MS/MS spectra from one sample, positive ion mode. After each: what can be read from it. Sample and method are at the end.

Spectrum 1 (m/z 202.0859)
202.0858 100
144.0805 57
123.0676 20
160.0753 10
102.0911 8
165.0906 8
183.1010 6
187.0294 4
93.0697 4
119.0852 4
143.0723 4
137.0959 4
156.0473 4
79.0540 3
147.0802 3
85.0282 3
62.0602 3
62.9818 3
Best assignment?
Best ion formula, uncertain: C12H12NO2+. Observed at 2.1 min.
Assigned peaks: m/z 79.0540 C6H7+; m/z 85.0282 C4H5O2+; m/z 93.0697 C7H9+; m/z 119.0852 C9H11+; m/z 123.0676 C7H9NO+•; m/z 144.0805 C10H10N+; m/z 147.0802 C10H11O+; m/z 160.0753 C10H10NO+; m/z 202.0858 C12H12NO2+ (precursor)

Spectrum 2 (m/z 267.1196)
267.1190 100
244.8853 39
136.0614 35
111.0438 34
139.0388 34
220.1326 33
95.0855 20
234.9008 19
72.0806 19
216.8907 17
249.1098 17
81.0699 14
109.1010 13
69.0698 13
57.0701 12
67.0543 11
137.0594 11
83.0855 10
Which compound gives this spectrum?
C12H20NaO5+; most likely C12H20O5 as [M+Na]+. No structure assigned. A better scan would help confirm this. Observed at 1.9 min.
Assigned peaks: m/z 57.0701 C4H9+; m/z 67.0543 C5H7+; m/z 69.0698 C5H9+; m/z 81.0699 C6H9+; m/z 83.0855 C6H11+; m/z 95.0855 C7H11+; m/z 109.1010 C8H13+; m/z 111.0438 C6H7O2+; m/z 137.0594 C8H9O2+; m/z 139.0388 C7H7O3+; m/z 249.1098 C12H18NaO4+; m/z 267.1190 C12H20NaO5+ (precursor)

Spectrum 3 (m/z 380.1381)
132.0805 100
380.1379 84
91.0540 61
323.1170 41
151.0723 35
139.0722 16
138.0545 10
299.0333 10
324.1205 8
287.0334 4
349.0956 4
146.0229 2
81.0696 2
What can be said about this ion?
Tentatively Benzomalvin B, CN1C(=O)c2ccccc2-n2c(nc3ccccc3c2=O)C1=Cc1ccccc1 (C24H17N3O2, [M+H]+). Observed at 2.1 min.
Assigned peaks: m/z 91.0540 C7H7+; m/z 132.0805 C9H10N+; m/z 138.0545 C7H8NO2+; m/z 323.1170 C22H15N2O+; m/z 380.1379 C24H18N3O2+ (precursor)
Candidates for C24H17N3O2 [M+H]+, with the chance of each: Benzomalvin B, CN1C(=O)c2ccccc2-n2c(nc3ccccc3c2=O)C1=Cc1ccccc1: 0.69; something else: 0.31

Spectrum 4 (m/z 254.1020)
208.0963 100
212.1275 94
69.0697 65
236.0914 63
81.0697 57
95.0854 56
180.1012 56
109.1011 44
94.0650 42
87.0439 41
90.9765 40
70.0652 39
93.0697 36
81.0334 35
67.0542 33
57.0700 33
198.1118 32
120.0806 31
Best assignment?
C12H16NO5+; most likely C12H15NO5 as [M+H]+. No structure assigned. Observed at 1.9 min.
Assigned peaks: m/z 57.0700 C4H9+; m/z 67.0542 C5H7+; m/z 69.0697 C5H9+; m/z 70.0652 C4H8N+; m/z 81.0334 C5H5O+; m/z 81.0697 C6H9+; m/z 87.0439 C4H7O2+; m/z 93.0697 C7H9+; m/z 94.0650 C6H8N+; m/z 95.0854 C7H11+; m/z 109.1011 C8H13+; m/z 120.0806 C8H10N+; m/z 180.1012 C10H14NO2+; m/z 198.1118 C10H16NO3+; m/z 208.0963 C11H14NO3+; m/z 236.0914 C12H14NO4+

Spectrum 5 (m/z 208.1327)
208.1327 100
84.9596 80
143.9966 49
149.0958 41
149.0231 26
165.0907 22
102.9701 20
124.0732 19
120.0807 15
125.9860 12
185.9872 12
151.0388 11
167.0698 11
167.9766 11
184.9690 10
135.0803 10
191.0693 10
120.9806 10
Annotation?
Best ion formula, uncertain: C12H18NO2+. Much of the strong signal is not assigned to this ion. Observed at 2.0 min.

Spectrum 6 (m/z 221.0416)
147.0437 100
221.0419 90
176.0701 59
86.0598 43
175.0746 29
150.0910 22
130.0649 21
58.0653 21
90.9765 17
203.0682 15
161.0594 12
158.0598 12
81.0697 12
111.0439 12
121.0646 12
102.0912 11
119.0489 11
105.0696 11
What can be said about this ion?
Best ion formula, uncertain: C9H10NaO5+. A better scan would help confirm this. Observed at 2.1 min.

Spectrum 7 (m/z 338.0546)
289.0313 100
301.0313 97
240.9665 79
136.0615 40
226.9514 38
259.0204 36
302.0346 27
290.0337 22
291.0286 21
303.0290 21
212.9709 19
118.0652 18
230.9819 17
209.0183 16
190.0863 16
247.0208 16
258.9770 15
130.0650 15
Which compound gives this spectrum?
Likely inorganic or metal-containing ion. A better scan would help confirm this. Observed at 1.7 min.

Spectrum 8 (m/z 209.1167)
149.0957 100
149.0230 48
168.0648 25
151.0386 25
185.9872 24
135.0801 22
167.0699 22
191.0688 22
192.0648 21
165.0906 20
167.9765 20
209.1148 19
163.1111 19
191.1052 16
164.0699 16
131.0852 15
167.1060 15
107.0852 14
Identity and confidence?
Neutral losses: H2O to 191.1052, C3H6 to 167.0699, CH2O2 to 163.1111, C2H4O2 to 149.0957. Low-mass fragments fit 163.1111 C11H15O+, 149.0957 C10H13O+, 135.0801 C9H11O+, 131.0852 C10H11+, 107.0852 C8H11+. Observed at 2.1 min.

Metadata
Sample origin: Alternaria
Mass spectrometer: Q Exactive
This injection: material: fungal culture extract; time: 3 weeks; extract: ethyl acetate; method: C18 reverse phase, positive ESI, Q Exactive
Project: Chemical and Genetic Fungal Diversity
Keywords: LCMS, ALTERNARIA
